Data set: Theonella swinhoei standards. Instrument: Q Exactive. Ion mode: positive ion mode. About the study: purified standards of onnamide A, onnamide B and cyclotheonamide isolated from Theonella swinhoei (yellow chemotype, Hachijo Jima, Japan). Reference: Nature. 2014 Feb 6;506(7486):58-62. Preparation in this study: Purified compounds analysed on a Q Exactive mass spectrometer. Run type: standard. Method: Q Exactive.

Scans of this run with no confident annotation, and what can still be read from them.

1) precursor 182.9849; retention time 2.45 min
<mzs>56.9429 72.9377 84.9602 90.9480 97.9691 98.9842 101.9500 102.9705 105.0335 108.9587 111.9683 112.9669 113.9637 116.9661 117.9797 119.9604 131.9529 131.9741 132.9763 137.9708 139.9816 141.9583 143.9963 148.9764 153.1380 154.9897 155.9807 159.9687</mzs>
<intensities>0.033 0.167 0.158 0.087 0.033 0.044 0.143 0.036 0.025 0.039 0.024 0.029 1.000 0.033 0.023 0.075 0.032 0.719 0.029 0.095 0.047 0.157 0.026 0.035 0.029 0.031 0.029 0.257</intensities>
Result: Reads as inorganic or metal-containing ion.

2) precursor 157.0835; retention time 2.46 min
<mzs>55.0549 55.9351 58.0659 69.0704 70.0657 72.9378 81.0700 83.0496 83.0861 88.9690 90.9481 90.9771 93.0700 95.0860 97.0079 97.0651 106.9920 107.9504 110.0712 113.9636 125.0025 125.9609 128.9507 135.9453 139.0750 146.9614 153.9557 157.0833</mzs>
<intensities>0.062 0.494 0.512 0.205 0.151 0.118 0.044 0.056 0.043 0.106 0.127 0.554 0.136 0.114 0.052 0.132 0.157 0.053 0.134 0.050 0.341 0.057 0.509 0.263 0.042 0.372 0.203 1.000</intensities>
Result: Fragments with one fitting formula: 110.0712 C5H8N3+, 83.0496 C5H7O+. Possible markers: 110.0712 (histidine immonium). Formula: undetermined. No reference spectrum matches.

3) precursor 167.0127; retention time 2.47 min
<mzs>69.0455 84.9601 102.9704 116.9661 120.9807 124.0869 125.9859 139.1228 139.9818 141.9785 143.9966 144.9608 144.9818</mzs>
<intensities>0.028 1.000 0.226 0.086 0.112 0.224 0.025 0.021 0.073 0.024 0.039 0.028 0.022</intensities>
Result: Reads as inorganic or metal-containing ion.

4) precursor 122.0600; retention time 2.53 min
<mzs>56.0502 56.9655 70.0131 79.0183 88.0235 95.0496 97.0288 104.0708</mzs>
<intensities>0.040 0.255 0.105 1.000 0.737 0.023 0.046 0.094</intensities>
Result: Ion formula probably C7H8NO+. The call may need more than this one scan. Some main peaks are unassigned, so the spectrum may be mixed.

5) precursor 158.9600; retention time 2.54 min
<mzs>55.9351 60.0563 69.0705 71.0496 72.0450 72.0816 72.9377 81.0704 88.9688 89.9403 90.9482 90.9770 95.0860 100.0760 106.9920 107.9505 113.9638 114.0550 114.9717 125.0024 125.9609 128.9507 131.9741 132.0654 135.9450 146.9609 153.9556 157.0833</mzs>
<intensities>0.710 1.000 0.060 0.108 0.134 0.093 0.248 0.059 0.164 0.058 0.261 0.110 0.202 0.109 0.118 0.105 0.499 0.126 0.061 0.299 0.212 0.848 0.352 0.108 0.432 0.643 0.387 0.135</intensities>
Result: Reads as inorganic or metal-containing ion. This scan alone may not settle the call.

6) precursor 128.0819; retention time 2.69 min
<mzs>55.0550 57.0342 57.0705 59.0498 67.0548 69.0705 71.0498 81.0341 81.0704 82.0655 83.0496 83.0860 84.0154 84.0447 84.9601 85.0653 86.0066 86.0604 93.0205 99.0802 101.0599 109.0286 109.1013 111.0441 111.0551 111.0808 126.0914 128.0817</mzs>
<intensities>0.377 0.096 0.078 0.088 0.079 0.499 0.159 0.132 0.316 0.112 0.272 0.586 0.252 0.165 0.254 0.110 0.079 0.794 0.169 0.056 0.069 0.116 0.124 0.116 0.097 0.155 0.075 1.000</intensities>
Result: Ion C5H10N3O+, likely [M+H]+ of C5H9N3O; structure open.

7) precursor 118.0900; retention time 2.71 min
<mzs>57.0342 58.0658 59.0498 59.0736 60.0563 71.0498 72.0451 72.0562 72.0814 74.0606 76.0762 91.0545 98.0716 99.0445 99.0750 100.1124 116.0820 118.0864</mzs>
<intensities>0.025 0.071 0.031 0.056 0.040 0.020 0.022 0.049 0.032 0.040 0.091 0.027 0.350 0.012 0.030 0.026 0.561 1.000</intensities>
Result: Formula: undetermined. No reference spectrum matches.

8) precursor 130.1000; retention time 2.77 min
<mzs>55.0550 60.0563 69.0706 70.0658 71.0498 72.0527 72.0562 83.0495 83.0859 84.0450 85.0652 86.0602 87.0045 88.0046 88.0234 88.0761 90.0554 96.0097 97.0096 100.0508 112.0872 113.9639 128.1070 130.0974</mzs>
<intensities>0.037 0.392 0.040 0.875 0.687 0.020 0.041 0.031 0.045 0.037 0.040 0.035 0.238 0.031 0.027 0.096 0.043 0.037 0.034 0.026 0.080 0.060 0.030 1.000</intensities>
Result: Ion C5H12N3O+, likely [M+H]+ of C5H11N3O; structure open.
Annotated peaks: 55.0550 C4H7+ | 70.0658 C4H8N+ | 71.0498 C4H7O+ | 84.0450 C4H6NO+ | 88.0761 C4H10NO+ | 112.0872 C5H10N3+ | 130.0974 C5H12N3O+ (precursor)

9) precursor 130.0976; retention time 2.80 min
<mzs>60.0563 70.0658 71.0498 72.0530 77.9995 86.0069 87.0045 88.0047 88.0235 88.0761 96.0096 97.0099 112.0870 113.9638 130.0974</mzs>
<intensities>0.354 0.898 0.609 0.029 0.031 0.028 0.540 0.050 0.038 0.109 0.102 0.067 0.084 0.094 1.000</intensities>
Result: Ion C5H12N3O+, likely [M+H]+ of C5H11N3O; structure open.
Structure candidates for C5H11N3O [M+H]+, most likely first: 28% 4-guanidinobutanal, N=C(N)NCCCC=O | 15% 2-hydroxypyrrolidine-1-carboximidamide, N=C(N)N1CCCC1O | 57% other
Annotated peaks: 70.0658 C4H8N+ | 71.0498 C4H7O+ | 88.0761 C4H10NO+ | 112.0870 C5H10N3+ | 130.0974 C5H12N3O+ (precursor)

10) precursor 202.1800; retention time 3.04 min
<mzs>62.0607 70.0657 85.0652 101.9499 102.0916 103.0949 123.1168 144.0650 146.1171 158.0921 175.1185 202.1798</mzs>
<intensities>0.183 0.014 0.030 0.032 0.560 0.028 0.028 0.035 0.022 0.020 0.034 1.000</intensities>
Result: Tentatively 4-Hydroxy-1-(2-hydroxyethyl)-2,2,6,6-tetramethylpiperidine, CC1(C)CC(O)CC(C)(C)N1CCO (C11H23NO2, [M+H]+). Class: Piperidines.
Structure candidates for C11H23NO2 [M+H]+, most likely first: 66% 4-Hydroxy-1-(2-hydroxyethyl)-2,2,6,6-tetramethylpiperidine, CC1(C)CC(O)CC(C)(C)N1CCO | 4% 1-(2-hydroxyethyl)-2,2,5,6-tetramethylpiperidin-4-ol, CC1C(O)CC(C)(C)N(CCO)C1C | 4% 1-(2-hydroxyethyl)-2,2,5,5-tetramethylpiperidin-4-ol, CC1(C)CN(CCO)C(C)(C)CC1O | 26% other
Annotated peaks: 62.0607 C2H8NO+ | 85.0652 C5H9O+ | 102.0916 C5H12NO+ | 123.1168 C9H15+ | 202.1798 C11H24NO2+ (precursor)

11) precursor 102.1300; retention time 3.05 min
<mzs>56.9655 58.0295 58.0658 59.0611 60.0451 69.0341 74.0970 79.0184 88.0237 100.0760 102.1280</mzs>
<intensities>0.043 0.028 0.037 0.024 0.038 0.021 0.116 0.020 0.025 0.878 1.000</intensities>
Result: Fragments with one fitting formula: 74.0970 C4H12N+. Formula: undetermined. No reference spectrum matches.

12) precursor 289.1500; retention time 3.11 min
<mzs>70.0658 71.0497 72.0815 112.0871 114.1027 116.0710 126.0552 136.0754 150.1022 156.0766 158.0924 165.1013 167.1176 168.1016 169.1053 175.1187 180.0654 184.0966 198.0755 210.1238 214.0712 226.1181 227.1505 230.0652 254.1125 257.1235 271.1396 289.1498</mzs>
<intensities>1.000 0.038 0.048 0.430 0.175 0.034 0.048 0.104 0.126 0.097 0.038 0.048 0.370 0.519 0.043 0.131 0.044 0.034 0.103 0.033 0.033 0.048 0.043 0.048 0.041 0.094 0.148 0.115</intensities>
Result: Ion C11H21N4O5+, likely [M+H]+ of C11H20N4O5; structure open. Class: Carboxylic acids and derivatives.
Annotated peaks: 70.0658 C4H8N+ | 72.0815 C4H10N+ | 112.0871 C5H10N3+ | 114.1027 C5H12N3+ | 126.0552 C6H8NO2+ | 136.0754 C8H10NO+ | 150.1022 C8H12N3+ | 156.0766 C6H10N3O2+ | 167.1176 C9H15N2O+ | 168.1016 C9H14NO2+ | 175.1187 C6H15N4O2+ | 180.0654 C9H10NO3+ | 198.0755 C7H10N4O3+• | 227.1505 C10H19N4O2+ | 271.1396 C11H19N4O4+ | 289.1498 C11H21N4O5+ (precursor)

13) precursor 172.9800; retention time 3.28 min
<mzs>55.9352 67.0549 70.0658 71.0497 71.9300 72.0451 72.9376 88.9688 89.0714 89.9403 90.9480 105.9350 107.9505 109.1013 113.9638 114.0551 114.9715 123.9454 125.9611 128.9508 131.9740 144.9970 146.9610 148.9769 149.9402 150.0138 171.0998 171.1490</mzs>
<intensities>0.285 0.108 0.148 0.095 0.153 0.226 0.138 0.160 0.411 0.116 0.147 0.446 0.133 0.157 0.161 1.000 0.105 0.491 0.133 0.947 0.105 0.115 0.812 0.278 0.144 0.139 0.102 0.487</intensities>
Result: Reads as inorganic or metal-containing ion.

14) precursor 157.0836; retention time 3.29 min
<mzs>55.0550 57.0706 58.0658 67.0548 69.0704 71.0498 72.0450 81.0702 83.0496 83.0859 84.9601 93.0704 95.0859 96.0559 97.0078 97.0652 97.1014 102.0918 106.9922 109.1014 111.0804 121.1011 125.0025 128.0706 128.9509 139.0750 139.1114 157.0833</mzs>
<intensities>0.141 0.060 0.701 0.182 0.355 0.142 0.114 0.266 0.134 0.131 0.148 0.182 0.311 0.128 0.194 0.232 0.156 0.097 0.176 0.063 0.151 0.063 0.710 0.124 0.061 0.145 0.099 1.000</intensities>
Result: Ion formula probably C6H14NaO3+. The call may need more than this one scan.

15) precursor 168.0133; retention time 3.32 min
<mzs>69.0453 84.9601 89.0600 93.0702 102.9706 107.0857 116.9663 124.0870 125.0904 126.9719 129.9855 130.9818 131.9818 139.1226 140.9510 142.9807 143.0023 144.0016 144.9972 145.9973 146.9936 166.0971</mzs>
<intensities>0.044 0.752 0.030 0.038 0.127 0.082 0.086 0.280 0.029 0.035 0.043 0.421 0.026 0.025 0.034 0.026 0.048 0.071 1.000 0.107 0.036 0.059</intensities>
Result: Formula: undetermined. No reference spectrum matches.

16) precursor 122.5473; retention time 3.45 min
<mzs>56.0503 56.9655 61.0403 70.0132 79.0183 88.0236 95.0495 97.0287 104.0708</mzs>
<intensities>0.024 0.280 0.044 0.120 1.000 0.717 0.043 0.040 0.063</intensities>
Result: Formula: undetermined. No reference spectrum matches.

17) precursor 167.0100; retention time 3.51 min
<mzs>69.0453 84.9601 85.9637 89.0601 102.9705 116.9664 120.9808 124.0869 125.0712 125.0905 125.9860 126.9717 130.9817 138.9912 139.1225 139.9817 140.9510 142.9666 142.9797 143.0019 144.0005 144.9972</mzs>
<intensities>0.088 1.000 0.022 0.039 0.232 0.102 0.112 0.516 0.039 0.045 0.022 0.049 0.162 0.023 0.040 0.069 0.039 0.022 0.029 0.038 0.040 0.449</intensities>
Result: Reads as inorganic or metal-containing ion.

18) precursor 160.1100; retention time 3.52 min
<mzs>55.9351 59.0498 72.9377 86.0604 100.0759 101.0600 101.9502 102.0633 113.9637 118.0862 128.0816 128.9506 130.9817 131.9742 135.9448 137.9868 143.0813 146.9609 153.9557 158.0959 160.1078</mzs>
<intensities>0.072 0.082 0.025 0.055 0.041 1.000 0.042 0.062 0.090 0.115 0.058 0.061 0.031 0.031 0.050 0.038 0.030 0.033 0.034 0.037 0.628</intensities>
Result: Fragments with one fitting formula: 118.0862 C5H12NO2+, 101.0600 C5H9O2+, 86.0604 C4H8NO+, 59.0498 C3H7O+. Formula: undetermined. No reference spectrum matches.

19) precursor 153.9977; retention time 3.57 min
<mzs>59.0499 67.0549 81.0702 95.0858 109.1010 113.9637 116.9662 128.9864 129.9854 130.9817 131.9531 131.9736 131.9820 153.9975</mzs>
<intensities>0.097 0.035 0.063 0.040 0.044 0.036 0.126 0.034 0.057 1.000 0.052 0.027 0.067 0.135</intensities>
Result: Reads as inorganic or metal-containing ion. This scan alone may not settle the call.
